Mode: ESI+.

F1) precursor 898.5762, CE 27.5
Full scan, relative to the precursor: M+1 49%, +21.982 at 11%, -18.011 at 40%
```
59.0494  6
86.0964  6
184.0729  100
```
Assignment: Ion formula probably C48H85NO12P+. RT 7.8 min.

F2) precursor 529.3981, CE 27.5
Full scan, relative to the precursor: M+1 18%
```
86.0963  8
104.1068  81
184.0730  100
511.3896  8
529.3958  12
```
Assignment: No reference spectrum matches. Ranked ion formulas (unconfirmed): C32H53N2O4+ 0.89. If C32H53N2O4+: fragments: 511.3896 C32H51N2O3+, 104.1068 C5H14NO+. RT 7.8 min.

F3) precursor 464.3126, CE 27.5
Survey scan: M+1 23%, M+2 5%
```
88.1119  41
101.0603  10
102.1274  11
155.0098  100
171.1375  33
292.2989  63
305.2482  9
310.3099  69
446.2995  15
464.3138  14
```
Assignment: Likely the lipid LPE O-18:2 (C23H46NO6P, [M+H]+). RT 7.9 min.

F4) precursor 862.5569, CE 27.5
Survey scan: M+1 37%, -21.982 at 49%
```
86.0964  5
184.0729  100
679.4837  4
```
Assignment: Ion formula probably C46H82NNaO10P+. Another ion of the same compound would help confirm this. RT 7.9 min.

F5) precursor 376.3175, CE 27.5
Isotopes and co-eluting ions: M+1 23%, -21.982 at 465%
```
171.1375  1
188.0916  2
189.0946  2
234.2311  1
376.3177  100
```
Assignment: Composition C22H43NNaO2+; not identified further. Another ion of the same compound would help confirm this. RT 7.9 min.

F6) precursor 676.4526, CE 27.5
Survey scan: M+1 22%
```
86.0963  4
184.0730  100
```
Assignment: Ion C35H67NO9P+, likely [M+H]+ of C35H66NO9P; structure open. Class: Glycerophospholipids. RT 7.9 min.

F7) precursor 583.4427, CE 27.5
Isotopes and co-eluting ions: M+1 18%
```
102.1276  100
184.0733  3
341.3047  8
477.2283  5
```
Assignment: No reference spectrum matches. Ranked ion formulas (unconfirmed): C29H64N2O7P+ 0.36; C31H59N4O6+ 0.11. By mass alone: 102.1276 C6H16N+. RT 7.8 min.

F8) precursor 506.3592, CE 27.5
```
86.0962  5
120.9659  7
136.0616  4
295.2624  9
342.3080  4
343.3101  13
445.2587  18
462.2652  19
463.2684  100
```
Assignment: Composition C26H53NO6P+; not identified further. Another ion of the same compound would help confirm this. Much of the strong signal is not assigned to this ion. The spectrum may be mixed. RT 7.9 min.

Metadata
Instrument: Thermo Q Exactive Orbitrap
Run details: run type: pooled QC; method: positive mode; chromatography: Reversed phase; Imtakt Cadenza CD-C18 (150 x 2.1mm, 3um); material: Heart; treatment: Control Diet; genotype: WT
Study: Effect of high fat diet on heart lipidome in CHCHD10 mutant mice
